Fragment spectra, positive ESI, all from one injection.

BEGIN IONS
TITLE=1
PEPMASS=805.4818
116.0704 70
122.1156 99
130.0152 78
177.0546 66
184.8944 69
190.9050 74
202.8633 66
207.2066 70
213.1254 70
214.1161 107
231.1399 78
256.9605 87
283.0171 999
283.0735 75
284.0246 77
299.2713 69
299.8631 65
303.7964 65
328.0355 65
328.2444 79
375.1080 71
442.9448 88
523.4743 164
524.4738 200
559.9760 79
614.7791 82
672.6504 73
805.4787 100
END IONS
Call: Best ion formula, uncertain: C39H75NaO13P+. Estimated probability 0.70. Retention 7.7 min.
Peak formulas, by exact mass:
177.0546: C10H9O3+
231.1399: C15H19O2+
805.4787: C39H75NaO13P+ (precursor)

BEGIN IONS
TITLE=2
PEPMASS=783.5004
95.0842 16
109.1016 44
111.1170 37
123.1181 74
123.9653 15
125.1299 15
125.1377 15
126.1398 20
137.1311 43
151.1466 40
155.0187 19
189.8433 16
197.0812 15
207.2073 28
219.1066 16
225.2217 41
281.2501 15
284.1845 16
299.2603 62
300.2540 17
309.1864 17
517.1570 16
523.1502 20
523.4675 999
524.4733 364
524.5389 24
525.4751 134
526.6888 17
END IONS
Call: A weak lead: PI 30:0, C39H75O13P, [M+H]+. Estimated probability 0.55. Retention 7.2 min.
Peak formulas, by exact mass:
109.1016: C8H13+
123.1181: C9H15+
137.1311: C10H17+
151.1466: C11H19+
225.2217: C15H29O+
299.2603: C18H35O3+

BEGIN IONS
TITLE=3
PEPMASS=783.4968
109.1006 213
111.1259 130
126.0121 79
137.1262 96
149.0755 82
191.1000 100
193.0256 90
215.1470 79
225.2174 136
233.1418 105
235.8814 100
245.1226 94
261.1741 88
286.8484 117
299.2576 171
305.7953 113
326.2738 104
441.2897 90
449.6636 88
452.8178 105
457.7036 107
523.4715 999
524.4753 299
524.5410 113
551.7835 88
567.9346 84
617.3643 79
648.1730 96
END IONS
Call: A weak lead: PI 30:0, C39H75O13P, [M+H]+. Estimated probability 0.57. Retention 7.8 min.
Peak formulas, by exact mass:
109.1006: C8H13+
193.0256: C6H10O5P+
299.2576: C18H35O3+
441.2897: C24H41O7+
523.4715: C33H63O4+
617.3643: C28H58O12P+

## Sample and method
Acquired on: maXis
Study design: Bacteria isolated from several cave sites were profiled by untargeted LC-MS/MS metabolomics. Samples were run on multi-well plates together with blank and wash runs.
Run type: blank
Study: Cave Bacteria Metabolic Profiling
Repository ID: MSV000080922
